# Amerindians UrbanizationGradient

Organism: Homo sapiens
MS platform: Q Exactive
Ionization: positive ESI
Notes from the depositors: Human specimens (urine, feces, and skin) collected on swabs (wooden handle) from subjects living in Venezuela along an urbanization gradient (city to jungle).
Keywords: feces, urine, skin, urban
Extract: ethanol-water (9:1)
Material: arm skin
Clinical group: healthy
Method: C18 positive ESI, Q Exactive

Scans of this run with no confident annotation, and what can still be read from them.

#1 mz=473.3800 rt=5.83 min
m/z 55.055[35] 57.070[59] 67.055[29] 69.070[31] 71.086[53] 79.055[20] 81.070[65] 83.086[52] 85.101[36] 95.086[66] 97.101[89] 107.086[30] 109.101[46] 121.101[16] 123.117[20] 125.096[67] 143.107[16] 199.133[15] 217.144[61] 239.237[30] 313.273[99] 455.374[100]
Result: Small ions: 143.107 C8H15O2+, 123.117 C9H15+, 109.101 C8H13+, 107.086 C8H11+, 97.101 C7H13+, 95.086 C7H11+, 85.101 C6H13+, 83.086 C6H11+, 81.070 C6H9+, 79.055 C6H7+, 71.086 C5H11+, 69.070 C5H9+, 67.055 C5H7+, 57.070 C4H9+, 55.055 C4H7+.

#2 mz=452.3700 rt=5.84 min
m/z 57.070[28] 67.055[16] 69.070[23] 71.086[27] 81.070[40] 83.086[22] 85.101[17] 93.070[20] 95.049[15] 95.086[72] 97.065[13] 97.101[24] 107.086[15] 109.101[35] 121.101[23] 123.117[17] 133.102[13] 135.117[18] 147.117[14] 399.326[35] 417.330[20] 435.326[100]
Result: Small ions: 147.117 C11H15+, 135.117 C10H15+, 123.117 C9H15+, 109.101 C8H13+, 107.086 C8H11+, 97.101 C7H13+, 97.065 C6H9O+, 95.086 C7H11+, 95.049 C6H7O+, 93.070 C7H9+, 85.101 C6H13+, 83.086 C6H11+, 81.070 C6H9+, 71.086 C5H11+, 69.070 C5H9+, 67.055 C5H7+, 57.070 C4H9+.

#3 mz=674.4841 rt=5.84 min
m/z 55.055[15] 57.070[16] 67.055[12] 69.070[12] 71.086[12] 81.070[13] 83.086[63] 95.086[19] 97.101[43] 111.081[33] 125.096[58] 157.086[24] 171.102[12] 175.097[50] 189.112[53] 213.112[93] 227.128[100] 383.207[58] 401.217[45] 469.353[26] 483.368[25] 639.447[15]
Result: Tentative composition C36H68NO10+.
Peak assignments: 639.447 C36H63O9+ | 483.368 C28H51O6+ | 469.353 C27H49O6+ | 401.217 C20H33O8+ | 227.128 C12H19O4+ | 213.112 C11H17O4+ | 189.112 C9H17O4+ | 175.097 C8H15O4+ | 171.102 C9H15O3+ | 157.086 C8H13O3+ | 111.081 C7H11O+ | 97.101 C7H13+ | 95.086 C7H11+ | 83.086 C6H11+ | 81.070 C6H9+ | 71.086 C5H11+ | 69.070 C5H9+ | 67.055 C5H7+ | 57.070 C4H9+ | 55.055 C4H7+

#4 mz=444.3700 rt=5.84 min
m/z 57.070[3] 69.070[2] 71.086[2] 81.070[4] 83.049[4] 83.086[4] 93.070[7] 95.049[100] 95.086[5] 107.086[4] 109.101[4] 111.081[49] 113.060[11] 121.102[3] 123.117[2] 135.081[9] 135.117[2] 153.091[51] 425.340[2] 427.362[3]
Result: Tentative composition C25H50NO5+.
Peak assignments: 153.091 C9H13O2+ | 135.081 C9H11O+ | 113.060 C6H9O2+ | 111.081 C7H11O+ | 109.101 C8H13+ | 95.086 C7H11+ | 95.049 C6H7O+ | 93.070 C7H9+ | 83.049 C5H7O+ | 81.070 C6H9+

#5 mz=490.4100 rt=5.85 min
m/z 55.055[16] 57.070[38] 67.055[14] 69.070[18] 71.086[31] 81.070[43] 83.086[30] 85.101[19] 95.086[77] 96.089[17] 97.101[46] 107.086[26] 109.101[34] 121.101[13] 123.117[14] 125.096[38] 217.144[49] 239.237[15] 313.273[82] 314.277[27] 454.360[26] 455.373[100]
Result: Tentative composition C27H56NO6+.
Peak assignments: 455.373 C27H51O5+ | 313.273 C19H37O3+ | 239.237 C16H31O+ | 217.144 C11H21O4+ | 123.117 C9H15+ | 109.101 C8H13+ | 107.086 C8H11+ | 97.101 C7H13+ | 95.086 C7H11+ | 85.101 C6H13+ | 83.086 C6H11+ | 81.070 C6H9+ | 71.086 C5H11+ | 69.070 C5H9+ | 67.055 C5H7+ | 57.070 C4H9+ | 55.055 C4H7+

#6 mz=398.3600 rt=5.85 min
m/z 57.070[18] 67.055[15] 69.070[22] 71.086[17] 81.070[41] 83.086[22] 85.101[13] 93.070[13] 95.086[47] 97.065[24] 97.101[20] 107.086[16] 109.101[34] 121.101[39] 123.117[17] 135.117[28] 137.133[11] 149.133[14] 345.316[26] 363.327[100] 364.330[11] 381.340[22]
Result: Small ions: 149.133 C11H17+, 137.133 C10H17+, 135.117 C10H15+, 123.117 C9H15+, 109.101 C8H13+, 107.086 C8H11+, 97.101 C7H13+, 97.065 C6H9O+, 95.086 C7H11+, 93.070 C7H9+, 85.101 C6H13+, 83.086 C6H11+, 81.070 C6H9+, 71.086 C5H11+, 69.070 C5H9+, 67.055 C5H7+, 57.070 C4H9+.

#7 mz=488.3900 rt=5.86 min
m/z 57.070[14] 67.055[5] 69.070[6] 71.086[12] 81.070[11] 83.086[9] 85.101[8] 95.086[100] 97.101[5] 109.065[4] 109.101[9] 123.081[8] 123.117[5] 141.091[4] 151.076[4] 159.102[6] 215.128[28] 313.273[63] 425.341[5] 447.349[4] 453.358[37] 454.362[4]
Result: Small ions: 159.102 C8H15O3+, 123.117 C9H15+, 109.101 C8H13+, 97.101 C7H13+, 95.086 C7H11+, 85.101 C6H13+, 83.086 C6H11+, 81.070 C6H9+, 71.086 C5H11+, 69.070 C5H9+, 67.055 C5H7+, 57.070 C4H9+.

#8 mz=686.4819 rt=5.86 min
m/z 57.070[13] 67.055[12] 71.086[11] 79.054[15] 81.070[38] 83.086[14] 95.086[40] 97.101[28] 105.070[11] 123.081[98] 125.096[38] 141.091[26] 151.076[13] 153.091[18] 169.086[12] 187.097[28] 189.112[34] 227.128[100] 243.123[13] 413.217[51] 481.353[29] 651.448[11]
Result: Tentative composition C37H68NO10+.
Peak assignments: 651.448 C37H63O9+ | 481.353 C28H49O6+ | 413.217 C21H33O8+ | 243.123 C12H19O5+ | 227.128 C12H19O4+ | 189.112 C9H17O4+ | 187.097 C9H15O4+ | 169.086 C9H13O3+ | 153.091 C9H13O2+ | 151.076 C9H11O2+ | 141.091 C8H13O2+ | 105.070 C8H9+ | 97.101 C7H13+ | 95.086 C7H11+ | 83.086 C6H11+ | 81.070 C6H9+ | 79.054 C6H7+ | 71.086 C5H11+ | 67.055 C5H7+ | 57.070 C4H9+

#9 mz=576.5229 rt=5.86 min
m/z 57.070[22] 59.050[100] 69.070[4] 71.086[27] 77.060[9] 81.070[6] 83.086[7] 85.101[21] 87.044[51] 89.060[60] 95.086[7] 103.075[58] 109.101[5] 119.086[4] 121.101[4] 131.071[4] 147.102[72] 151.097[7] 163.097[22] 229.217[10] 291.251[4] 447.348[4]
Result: Small ions: 163.097 C7H15O4+, 151.097 C6H15O4+, 147.102 C7H15O3+, 109.101 C8H13+, 103.075 C5H11O2+, 95.086 C7H11+, 89.060 C4H9O2+, 87.044 C4H7O2+, 85.101 C6H13+, 83.086 C6H11+, 81.070 C6H9+, 77.060 C3H9O2+, 71.086 C5H11+, 59.050 C3H7O+, 57.070 C4H9+. Often a marker: 89.060 (polyethylene glycol unit); isomers are possible.

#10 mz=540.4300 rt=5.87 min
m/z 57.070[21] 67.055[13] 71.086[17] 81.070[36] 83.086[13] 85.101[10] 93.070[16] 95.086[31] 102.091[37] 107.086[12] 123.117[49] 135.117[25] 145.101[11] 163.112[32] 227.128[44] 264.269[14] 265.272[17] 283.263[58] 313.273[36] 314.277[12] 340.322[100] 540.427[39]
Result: Small ions: 163.112 C11H15O+, 145.101 C11H13+, 135.117 C10H15+, 123.117 C9H15+, 107.086 C8H11+, 102.091 C5H12NO+, 95.086 C7H11+, 93.070 C7H9+, 85.101 C6H13+, 83.086 C6H11+, 81.070 C6H9+, 71.086 C5H11+, 67.055 C5H7+, 57.070 C4H9+.

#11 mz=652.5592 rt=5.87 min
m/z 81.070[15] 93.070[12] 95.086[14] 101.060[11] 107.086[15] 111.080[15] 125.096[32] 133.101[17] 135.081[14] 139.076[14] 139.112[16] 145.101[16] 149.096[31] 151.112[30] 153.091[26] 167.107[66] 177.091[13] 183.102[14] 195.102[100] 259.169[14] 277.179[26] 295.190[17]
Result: Small ions: 151.112 C10H15O+, 149.096 C10H13O+, 145.101 C11H13+, 139.112 C9H15O+, 135.081 C9H11O+, 111.080 C7H11O+, 107.086 C8H11+, 101.060 C5H9O2+, 95.086 C7H11+, 93.070 C7H9+, 81.070 C6H9+.

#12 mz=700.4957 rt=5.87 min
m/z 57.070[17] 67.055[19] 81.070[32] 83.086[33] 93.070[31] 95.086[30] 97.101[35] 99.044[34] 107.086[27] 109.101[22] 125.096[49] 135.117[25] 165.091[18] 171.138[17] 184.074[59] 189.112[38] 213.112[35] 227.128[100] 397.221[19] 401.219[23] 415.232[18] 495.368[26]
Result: Small ions: 171.138 C10H19O2+, 135.117 C10H15+, 109.101 C8H13+, 107.086 C8H11+, 99.044 C5H7O2+, 97.101 C7H13+, 95.086 C7H11+, 93.070 C7H9+, 83.086 C6H11+, 81.070 C6H9+, 67.055 C5H7+, 57.070 C4H9+.

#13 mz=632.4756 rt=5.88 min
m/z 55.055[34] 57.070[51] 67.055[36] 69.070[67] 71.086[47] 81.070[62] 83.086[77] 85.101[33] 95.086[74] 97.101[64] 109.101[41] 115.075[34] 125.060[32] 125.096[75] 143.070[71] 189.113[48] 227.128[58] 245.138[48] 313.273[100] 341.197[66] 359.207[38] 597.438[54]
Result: Tentative composition C34H66NO9+.
Peak assignments: 597.438 C34H61O8+ | 359.207 C18H31O7+ | 341.197 C18H29O6+ | 313.273 C19H37O3+ | 245.138 C12H21O5+ | 227.128 C12H19O4+ | 189.113 C9H17O4+ | 143.070 C7H11O3+ | 125.060 C7H9O2+ | 115.075 C6H11O2+ | 109.101 C8H13+ | 97.101 C7H13+ | 95.086 C7H11+ | 85.101 C6H13+ | 83.086 C6H11+ | 81.070 C6H9+ | 71.086 C5H11+ | 69.070 C5H9+ | 67.055 C5H7+ | 57.070 C4H9+ | 55.055 C4H7+

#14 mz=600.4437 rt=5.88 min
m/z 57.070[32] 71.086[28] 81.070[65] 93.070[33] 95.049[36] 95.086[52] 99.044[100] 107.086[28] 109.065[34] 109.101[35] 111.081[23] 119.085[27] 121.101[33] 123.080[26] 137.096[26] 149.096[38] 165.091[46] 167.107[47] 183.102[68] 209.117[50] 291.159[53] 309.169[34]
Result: Ion C33H62NO8+, likely [M+NH4]+ of C33H58O8; structure open.
Peak assignments: 309.169 C17H25O5+ | 291.159 C17H23O4+ | 209.117 C12H17O3+ | 183.102 C10H15O3+ | 167.107 C10H15O2+ | 165.091 C10H13O2+ | 149.096 C10H13O+ | 137.096 C9H13O+ | 119.085 C9H11+ | 111.081 C7H11O+ | 109.101 C8H13+ | 109.065 C7H9O+ | 107.086 C8H11+ | 99.044 C5H7O2+ | 95.086 C7H11+ | 95.049 C6H7O+ | 93.070 C7H9+ | 81.070 C6H9+ | 71.086 C5H11+ | 57.070 C4H9+

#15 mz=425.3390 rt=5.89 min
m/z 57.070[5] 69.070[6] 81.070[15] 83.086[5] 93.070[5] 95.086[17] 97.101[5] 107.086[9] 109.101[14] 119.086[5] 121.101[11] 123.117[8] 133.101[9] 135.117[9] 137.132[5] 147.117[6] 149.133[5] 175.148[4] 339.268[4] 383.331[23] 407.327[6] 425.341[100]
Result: Small ions: 149.133 C11H17+, 147.117 C11H15+, 137.132 C10H17+, 135.117 C10H15+, 123.117 C9H15+, 119.086 C9H11+, 109.101 C8H13+, 107.086 C8H11+, 97.101 C7H13+, 95.086 C7H11+, 93.070 C7H9+, 83.086 C6H11+, 81.070 C6H9+, 69.070 C5H9+, 57.070 C4H9+. Formula candidates: C27H46NaO2+, score 0.08.

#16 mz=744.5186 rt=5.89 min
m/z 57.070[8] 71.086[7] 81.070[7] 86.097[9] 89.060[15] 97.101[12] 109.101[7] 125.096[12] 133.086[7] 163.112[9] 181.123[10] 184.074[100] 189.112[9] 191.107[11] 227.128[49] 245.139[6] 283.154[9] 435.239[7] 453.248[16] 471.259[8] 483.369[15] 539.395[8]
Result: Formula candidates: C40H75NO9P+, score 0.81. Top candidate: [M+H]+ of C40H74NO9P. Assuming C40H75NO9P+: fragments: 483.369 C28H51O6+, 283.154 C15H23O5+, 245.139 C12H21O5+, 227.128 C12H19O4+, 191.107 C12H15O2+, 189.112 C9H17O4+, 184.074 C5H15NO4P+, 181.123 C11H17O2+, 163.112 C11H15O+, 109.101 C8H13+, 97.101 C7H13+, 86.097 C5H12N+, 81.070 C6H9+, 71.086 C5H11+, 57.070 C4H9+.

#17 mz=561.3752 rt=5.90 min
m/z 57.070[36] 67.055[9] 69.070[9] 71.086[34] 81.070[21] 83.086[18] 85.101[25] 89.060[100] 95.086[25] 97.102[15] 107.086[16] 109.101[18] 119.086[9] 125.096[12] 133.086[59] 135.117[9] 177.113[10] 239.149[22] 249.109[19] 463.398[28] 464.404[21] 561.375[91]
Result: Neutral losses: H3PO4 to 463.398. Small ions: 135.117 C10H15+, 119.086 C9H11+, 109.101 C8H13+, 107.086 C8H11+, 97.102 C7H13+, 95.086 C7H11+, 89.060 C4H9O2+, 85.101 C6H13+, 83.086 C6H11+, 81.070 C6H9+, 71.086 C5H11+, 69.070 C5H9+, 67.055 C5H7+, 57.070 C4H9+. Often a marker: 89.060 (polyethylene glycol unit); isomers are possible. Formula candidates: C31H54NaO7+, score 0.11.

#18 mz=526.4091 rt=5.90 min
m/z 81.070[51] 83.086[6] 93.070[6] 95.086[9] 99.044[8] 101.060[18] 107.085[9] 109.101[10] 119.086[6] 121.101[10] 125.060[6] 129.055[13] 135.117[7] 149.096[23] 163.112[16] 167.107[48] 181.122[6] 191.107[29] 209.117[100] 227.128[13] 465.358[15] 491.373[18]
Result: Ion C30H56NO6+, likely [M+NH4]+ of C30H52O6; structure open.
Peak assignments: 491.373 C30H51O5+ | 465.358 C28H49O5+ | 227.128 C12H19O4+ | 209.117 C12H17O3+ | 191.107 C12H15O2+ | 181.122 C11H17O2+ | 167.107 C10H15O2+ | 163.112 C11H15O+ | 149.096 C10H13O+ | 135.117 C10H15+ | 129.055 C6H9O3+ | 125.060 C7H9O2+ | 119.086 C9H11+ | 109.101 C8H13+ | 107.085 C8H11+ | 101.060 C5H9O2+ | 99.044 C5H7O2+ | 95.086 C7H11+ | 93.070 C7H9+ | 83.086 C6H11+ | 81.070 C6H9+

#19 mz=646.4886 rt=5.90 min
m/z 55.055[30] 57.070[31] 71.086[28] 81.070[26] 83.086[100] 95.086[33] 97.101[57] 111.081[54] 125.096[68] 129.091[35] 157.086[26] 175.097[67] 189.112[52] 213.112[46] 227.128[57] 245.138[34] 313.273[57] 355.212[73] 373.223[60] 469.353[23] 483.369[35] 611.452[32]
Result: Tentative composition C35H68NO9+.
Peak assignments: 611.452 C35H63O8+ | 483.369 C28H51O6+ | 469.353 C27H49O6+ | 373.223 C19H33O7+ | 355.212 C19H31O6+ | 313.273 C19H37O3+ | 245.138 C12H21O5+ | 227.128 C12H19O4+ | 213.112 C11H17O4+ | 189.112 C9H17O4+ | 175.097 C8H15O4+ | 157.086 C8H13O3+ | 129.091 C7H13O2+ | 111.081 C7H11O+ | 97.101 C7H13+ | 95.086 C7H11+ | 83.086 C6H11+ | 81.070 C6H9+ | 71.086 C5H11+ | 57.070 C4H9+ | 55.055 C4H7+

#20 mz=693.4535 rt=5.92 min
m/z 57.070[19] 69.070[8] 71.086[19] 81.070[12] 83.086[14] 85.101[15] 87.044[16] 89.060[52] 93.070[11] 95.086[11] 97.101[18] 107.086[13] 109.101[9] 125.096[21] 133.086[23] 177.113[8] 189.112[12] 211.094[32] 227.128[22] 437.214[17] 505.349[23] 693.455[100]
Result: Tentative composition C37H66NaO10+.
Peak assignments: 693.455 C37H66NaO10+ precursor | 505.349 C28H50NaO6+ | 437.214 C21H34NaO8+ | 227.128 C12H19O4+ | 211.094 C9H16NaO4+ | 189.112 C9H17O4+ | 109.101 C8H13+ | 107.086 C8H11+ | 97.101 C7H13+ | 95.086 C7H11+ | 93.070 C7H9+ | 87.044 C4H7O2+ | 85.101 C6H13+ | 83.086 C6H11+ | 81.070 C6H9+ | 71.086 C5H11+ | 69.070 C5H9+ | 57.070 C4H9+

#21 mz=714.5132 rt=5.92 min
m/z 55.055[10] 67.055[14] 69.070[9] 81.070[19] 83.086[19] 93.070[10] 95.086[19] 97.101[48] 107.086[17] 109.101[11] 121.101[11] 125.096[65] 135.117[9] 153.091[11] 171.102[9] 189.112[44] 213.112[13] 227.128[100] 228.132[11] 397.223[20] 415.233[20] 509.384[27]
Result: Tentative composition C39H72NO10+.
Peak assignments: 509.384 C30H53O6+ | 415.233 C21H35O8+ | 397.223 C21H33O7+ | 227.128 C12H19O4+ | 213.112 C11H17O4+ | 189.112 C9H17O4+ | 171.102 C9H15O3+ | 153.091 C9H13O2+ | 135.117 C10H15+ | 109.101 C8H13+ | 107.086 C8H11+ | 97.101 C7H13+ | 95.086 C7H11+ | 93.070 C7H9+ | 83.086 C6H11+ | 81.070 C6H9+ | 69.070 C5H9+ | 67.055 C5H7+ | 55.055 C4H7+

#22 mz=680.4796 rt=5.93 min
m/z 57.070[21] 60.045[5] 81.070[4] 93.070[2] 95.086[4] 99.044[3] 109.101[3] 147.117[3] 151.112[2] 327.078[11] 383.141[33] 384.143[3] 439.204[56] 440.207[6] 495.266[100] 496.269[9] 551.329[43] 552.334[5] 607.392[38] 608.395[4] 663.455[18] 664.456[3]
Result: [M+NH4]+ of C42H63O4P, probably Tris(2,4-di-tert-butylphenyl)phosphate, CC(C)(C)c1ccc(OP(=O)(Oc2ccc(C(C)(C)C)cc2C(C)(C)C)Oc2ccc(C(C)(C)C)cc2C(C)(C)C)c(C(C)(C)C)c1. Likely class: Organic phosphoric acids and derivatives.
Peak assignments: 663.455 C42H64O4P+ | 607.392 C38H56O4P+ | 551.329 C34H48O4P+ | 495.266 C30H40O4P+ | 439.204 C26H32O4P+ | 383.141 C22H24O4P+ | 327.078 C18H16O4P+ | 95.086 C7H11+ | 81.070 C6H9+ | 57.070 C4H9+
Possible structures for C42H63O4P [M+NH4]+ (probability): Tris(2,4-di-tert-butylphenyl)phosphate, CC(C)(C)c1ccc(OP(=O)(Oc2ccc(C(C)(C)C)cc2C(C)(C)C)Oc2ccc(C(C)(C)C)cc2C(C)(C)C)c(C(C)(C)C)c1 (84%) | none of these (16%)
